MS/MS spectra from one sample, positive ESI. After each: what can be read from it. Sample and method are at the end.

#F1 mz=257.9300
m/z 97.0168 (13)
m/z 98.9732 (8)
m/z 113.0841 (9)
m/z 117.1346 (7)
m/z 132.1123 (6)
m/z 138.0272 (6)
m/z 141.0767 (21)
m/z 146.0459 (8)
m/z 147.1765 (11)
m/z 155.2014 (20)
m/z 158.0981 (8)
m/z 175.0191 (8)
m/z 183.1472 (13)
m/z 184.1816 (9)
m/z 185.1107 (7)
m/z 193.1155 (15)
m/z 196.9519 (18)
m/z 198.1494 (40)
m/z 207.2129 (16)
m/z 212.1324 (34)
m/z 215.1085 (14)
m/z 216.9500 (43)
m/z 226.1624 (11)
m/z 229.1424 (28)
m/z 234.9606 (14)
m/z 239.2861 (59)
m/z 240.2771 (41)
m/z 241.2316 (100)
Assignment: Unassigned. Retention 3.2 min.

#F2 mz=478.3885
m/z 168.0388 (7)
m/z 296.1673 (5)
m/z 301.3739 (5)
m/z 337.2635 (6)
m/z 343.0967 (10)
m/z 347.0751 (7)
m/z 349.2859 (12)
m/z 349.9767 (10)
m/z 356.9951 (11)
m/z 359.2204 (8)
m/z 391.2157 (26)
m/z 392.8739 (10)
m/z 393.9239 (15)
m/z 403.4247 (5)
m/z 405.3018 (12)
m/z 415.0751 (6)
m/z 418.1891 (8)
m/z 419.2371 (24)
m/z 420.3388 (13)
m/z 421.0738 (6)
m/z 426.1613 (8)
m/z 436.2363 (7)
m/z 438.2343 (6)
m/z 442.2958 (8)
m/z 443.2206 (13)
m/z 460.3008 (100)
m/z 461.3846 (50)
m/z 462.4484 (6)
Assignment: Ion formula probably C29H52NO4+. Much of the strong signal is not assigned to this ion. Retention 12.9 min.

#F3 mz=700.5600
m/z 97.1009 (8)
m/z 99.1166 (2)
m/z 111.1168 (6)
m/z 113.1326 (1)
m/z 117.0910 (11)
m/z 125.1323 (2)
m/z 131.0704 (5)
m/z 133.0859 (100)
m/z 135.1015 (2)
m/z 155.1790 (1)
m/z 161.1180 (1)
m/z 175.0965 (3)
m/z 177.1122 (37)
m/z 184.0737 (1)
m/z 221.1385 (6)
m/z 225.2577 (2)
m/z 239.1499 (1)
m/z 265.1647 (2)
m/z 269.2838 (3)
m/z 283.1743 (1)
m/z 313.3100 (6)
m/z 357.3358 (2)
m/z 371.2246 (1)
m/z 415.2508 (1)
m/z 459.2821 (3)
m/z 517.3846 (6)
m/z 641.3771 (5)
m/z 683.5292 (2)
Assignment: Low-mass fragments fit 133.0859 C6H13O3+, 131.0704 C6H11O3+, 117.0910 C6H13O2+, 111.1168 C8H15+, 97.1009 C7H13+. Often a marker: 133.0859 (polyethylene glycol unit); isomers are possible. Retention 10.0 min.

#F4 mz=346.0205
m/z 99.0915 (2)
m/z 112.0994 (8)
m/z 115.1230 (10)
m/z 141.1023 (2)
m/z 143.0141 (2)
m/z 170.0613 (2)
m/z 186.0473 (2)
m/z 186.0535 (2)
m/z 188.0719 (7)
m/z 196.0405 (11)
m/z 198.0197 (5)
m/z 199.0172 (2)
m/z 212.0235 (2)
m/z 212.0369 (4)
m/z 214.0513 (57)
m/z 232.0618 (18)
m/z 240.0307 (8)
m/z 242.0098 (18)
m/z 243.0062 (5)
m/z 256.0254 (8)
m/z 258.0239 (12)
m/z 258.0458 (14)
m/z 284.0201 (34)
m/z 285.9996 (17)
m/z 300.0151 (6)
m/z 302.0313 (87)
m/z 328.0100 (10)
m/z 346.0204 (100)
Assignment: Likely metal adduct ion. Confidence 0.65. Retention 2.2 min.

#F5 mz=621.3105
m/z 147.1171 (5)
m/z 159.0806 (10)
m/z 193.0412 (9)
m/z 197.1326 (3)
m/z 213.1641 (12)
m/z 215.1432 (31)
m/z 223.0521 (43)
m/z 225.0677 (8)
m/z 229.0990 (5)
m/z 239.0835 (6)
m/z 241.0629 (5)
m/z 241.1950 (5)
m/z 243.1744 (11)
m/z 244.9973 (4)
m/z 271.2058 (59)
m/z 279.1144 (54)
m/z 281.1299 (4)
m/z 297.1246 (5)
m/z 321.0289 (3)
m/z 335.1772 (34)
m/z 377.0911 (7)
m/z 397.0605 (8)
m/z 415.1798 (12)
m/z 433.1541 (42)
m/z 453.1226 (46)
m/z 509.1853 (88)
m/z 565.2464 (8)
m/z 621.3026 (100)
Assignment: Formula candidates: C33H51O7P2+ (score 0.09, explains 100%). Low-mass fragments fit 147.1171 C11H15+. Retention 14.5 min.

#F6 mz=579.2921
m/z 93.0692 (7) (C7H9+)
m/z 95.0853 (100) (C7H11+)
m/z 97.1010 (41) (C7H13+)
m/z 107.9633 (6)
m/z 109.1012 (74) (C8H13+)
m/z 110.1046 (7)
m/z 111.1170 (24) (C8H15+)
m/z 121.1017 (20) (C9H13+)
m/z 123.1169 (39) (C9H15+)
m/z 135.1168 (17) (C10H15+)
m/z 137.1329 (19) (C10H17+)
m/z 151.1483 (11) (C11H19+)
m/z 154.8457 (5)
m/z 179.1596 (7)
m/z 182.1975 (6)
m/z 209.0787 (9) (C9H14NaO4+)
m/z 211.0966 (6) (C11H15O4+)
m/z 239.2366 (30) (C16H31O+)
m/z 247.2511 (5)
m/z 260.7537 (6)
m/z 266.2571 (9)
m/z 267.2677 (14) (C18H35O+)
m/z 277.0528 (6)
m/z 301.1410 (86) (C16H22NaO4+)
m/z 304.2282 (7)
m/z 352.7290 (6)
m/z 385.1783 (10) (C24H26NaO3+)
m/z 549.9684 (5)
Assignment: Ion formula probably C32H44NaO8+. This ion alone may not settle the call. Confidence 0.58. Retention 29.6 min.

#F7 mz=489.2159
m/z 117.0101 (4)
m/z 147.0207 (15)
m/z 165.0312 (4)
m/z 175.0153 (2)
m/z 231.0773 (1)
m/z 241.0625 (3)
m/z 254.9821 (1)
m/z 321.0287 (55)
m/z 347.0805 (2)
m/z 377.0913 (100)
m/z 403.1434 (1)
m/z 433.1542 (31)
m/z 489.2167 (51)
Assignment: Formula candidates: C28H35NaO4P+ (score 0.21, explains 100%). Losses from the precursor: C4H8 to 433.1542. Retention 7.5 min.

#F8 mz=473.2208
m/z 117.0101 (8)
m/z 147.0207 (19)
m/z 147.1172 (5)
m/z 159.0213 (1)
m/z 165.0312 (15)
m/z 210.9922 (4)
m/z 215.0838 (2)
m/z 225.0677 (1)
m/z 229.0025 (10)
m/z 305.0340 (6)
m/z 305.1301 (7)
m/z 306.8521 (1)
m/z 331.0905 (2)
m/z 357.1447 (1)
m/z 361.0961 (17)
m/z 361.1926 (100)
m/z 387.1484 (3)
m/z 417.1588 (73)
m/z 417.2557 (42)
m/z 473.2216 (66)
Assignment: Losses from the precursor: C4H8 to 417.1588. Low-mass fragments fit 147.1172 C11H15+. Retention 12.6 min.

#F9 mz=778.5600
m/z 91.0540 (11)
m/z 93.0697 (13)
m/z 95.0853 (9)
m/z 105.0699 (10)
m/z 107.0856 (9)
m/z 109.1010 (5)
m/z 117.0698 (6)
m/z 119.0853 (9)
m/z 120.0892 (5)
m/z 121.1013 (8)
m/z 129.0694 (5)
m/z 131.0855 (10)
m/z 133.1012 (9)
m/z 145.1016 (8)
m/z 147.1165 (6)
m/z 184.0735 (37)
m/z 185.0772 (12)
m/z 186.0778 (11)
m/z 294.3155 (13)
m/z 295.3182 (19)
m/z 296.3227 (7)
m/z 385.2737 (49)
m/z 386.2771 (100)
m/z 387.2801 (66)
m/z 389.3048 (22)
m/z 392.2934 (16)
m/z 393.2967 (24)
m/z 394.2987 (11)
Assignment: Low-mass fragments fit 147.1165 C11H15+, 145.1016 C11H13+, 133.1012 C10H13+, 131.0855 C10H11+, 121.1013 C9H13+, 119.0853 C9H11+, 117.0698 C9H9+, 107.0856 C8H11+, 105.0699 C8H9+, 95.0853 C7H11+, 93.0697 C7H9+, 91.0540 C7H7+. Retention 21.5 min.

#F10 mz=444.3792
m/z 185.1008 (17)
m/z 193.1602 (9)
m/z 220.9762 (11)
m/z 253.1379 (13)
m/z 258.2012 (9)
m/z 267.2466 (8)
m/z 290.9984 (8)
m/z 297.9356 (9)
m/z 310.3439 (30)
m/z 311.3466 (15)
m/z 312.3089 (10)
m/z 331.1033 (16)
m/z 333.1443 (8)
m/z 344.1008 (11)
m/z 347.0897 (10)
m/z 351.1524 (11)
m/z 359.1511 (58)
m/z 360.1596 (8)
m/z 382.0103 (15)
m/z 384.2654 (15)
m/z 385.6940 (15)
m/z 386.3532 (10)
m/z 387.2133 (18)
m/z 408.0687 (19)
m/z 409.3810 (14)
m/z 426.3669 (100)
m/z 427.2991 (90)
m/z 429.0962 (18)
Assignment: Likely siloxane background ion. A better scan would help confirm this. Confidence 0.93. Retention 10.5 min.

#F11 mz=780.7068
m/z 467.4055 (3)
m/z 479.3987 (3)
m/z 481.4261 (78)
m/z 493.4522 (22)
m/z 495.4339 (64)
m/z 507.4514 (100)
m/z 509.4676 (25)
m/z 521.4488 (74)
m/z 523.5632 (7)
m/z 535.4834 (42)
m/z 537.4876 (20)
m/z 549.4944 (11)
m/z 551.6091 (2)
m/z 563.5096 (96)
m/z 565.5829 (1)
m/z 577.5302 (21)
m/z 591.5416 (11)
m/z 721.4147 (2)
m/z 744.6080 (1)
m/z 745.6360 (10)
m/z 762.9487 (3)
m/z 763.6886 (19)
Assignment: Composition C48H94NO6+; not identified further. Retention 26.9 min.

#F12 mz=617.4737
m/z 319.2523 (2)
m/z 335.1124 (4)
m/z 336.3635 (3)
m/z 337.2375 (100) (C20H33O4+)
m/z 338.2544 (5)
m/z 339.2272 (65)
m/z 532.3117 (13)
m/z 598.5737 (3)
m/z 599.4570 (12)
m/z 600.4172 (3)
Assignment: Ion formula probably C36H66NaO6+. Confidence 0.50. Retention 8.2 min.

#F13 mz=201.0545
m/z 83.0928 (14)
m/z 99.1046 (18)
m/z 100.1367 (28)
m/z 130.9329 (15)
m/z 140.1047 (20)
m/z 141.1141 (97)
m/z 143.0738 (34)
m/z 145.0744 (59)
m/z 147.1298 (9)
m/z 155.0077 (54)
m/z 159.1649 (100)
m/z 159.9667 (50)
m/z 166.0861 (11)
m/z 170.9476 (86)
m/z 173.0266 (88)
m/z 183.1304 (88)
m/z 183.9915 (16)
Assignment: Ion formula probably C12H9O3+. Possibly formed in the source. Much of the strong signal is not assigned to this ion. Retention 3.9 min.

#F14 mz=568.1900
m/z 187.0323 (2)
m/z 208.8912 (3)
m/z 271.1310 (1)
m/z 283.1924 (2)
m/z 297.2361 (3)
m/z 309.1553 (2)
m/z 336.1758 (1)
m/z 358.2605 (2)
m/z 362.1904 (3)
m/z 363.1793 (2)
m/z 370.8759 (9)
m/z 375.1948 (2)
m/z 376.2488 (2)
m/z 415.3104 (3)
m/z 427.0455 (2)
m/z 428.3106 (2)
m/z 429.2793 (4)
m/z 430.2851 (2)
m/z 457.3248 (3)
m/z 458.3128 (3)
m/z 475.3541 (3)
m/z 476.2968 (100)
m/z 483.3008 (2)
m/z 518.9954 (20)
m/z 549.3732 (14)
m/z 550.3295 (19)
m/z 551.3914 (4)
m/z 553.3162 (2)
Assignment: Likely siloxane background ion. A better scan would help confirm this. Confidence 0.91. Retention 11.3 min.

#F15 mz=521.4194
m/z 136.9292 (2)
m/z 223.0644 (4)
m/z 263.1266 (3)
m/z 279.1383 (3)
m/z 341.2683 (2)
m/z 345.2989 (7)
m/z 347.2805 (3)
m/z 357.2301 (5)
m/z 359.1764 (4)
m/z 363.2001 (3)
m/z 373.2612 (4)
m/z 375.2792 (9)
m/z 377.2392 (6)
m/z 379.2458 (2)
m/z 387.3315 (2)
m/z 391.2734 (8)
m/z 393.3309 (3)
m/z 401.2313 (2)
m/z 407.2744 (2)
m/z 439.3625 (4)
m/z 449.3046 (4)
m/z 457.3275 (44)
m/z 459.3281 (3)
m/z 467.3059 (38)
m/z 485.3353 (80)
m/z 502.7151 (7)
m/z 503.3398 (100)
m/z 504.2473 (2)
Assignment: Ion formula probably C32H57O5+. A better scan would help confirm this. Much of the strong signal is not assigned to this ion. Retention 6.5 min.

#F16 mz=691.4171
m/z 301.1233 (20) (C21H17O2+)
m/z 343.1906 (2)
m/z 357.0883 (2)
m/z 371.2932 (1)
m/z 413.2537 (100) (C22H37O7+)
m/z 555.1968 (2)
m/z 603.5516 (2)
m/z 606.0684 (2)
m/z 631.6904 (3)
m/z 633.1441 (1)
m/z 672.8619 (3)
m/z 673.6634 (14)
m/z 674.5934 (4)
Assignment: Ion formula probably C40H60NaO8+. A better scan would help confirm this. Confidence 0.70. Retention 32.4 min.

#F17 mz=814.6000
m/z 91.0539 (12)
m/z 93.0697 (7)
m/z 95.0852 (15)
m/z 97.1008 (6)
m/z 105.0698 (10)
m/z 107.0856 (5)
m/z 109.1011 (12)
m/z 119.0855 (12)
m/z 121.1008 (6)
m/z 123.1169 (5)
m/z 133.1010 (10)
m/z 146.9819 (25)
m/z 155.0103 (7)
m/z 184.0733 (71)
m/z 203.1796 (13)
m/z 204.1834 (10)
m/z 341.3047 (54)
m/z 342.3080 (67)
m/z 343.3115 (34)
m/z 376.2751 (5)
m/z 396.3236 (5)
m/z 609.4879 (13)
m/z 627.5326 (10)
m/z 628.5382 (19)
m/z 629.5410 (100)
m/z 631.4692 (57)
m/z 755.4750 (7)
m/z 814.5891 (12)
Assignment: Low-mass fragments fit 133.1010 C10H13+, 123.1169 C9H15+, 121.1008 C9H13+, 119.0855 C9H11+, 109.1011 C8H13+, 107.0856 C8H11+, 105.0698 C8H9+, 97.1008 C7H13+, 95.0852 C7H11+, 93.0697 C7H9+, 91.0539 C7H7+. Retention 17.2 min.

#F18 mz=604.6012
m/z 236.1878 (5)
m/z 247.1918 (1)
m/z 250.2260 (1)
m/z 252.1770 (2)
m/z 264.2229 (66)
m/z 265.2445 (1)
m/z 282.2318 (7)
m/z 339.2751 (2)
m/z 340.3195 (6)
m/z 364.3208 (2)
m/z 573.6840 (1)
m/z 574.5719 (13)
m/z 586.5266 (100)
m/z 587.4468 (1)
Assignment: Composition C40H78NO2+; not identified further. A better scan would help confirm this. Much of the strong signal is not assigned to this ion. Retention 23.6 min.

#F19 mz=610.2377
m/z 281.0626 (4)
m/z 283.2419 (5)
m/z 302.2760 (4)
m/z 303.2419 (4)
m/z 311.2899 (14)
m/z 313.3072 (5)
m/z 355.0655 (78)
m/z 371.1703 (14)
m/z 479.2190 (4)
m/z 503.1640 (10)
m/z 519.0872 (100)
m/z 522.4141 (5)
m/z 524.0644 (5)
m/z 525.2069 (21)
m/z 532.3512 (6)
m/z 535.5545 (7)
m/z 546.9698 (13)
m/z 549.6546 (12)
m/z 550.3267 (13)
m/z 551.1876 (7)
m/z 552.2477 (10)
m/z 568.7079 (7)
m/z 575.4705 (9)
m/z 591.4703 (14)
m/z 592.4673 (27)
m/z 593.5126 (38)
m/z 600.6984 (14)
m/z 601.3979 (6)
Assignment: Likely siloxane background ion. A better scan would help confirm this. Confidence 0.93. Retention 14.6 min.

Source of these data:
Species: Homo sapiens
Instrument: LTQ Velos ETD
Preparation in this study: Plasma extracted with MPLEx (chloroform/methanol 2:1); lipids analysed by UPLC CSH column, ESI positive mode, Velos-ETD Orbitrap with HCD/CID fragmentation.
Sample metadata: material: blood plasma; method: LC-MS/MS lipidomics, positive mode; clinical group: undiagnosed disease network participant (proband or relative)
Study: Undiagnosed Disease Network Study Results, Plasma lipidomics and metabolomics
